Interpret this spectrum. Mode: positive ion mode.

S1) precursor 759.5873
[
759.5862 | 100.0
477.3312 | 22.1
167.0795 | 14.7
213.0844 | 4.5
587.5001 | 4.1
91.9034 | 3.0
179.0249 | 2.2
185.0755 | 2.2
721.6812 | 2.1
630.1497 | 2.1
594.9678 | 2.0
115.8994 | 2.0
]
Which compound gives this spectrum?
Formula candidates: C43H80N2NaO7+ 0.11. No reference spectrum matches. Eluted at 732 s.

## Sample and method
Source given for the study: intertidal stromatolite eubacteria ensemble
Acquired on: Q Exactive
Preparation in this study: Stromatolite extracts and Combiflash C18 fractions analysed by LC-MS/MS on a Q Exactive.
This injection: setting: intertidal pool
Dataset: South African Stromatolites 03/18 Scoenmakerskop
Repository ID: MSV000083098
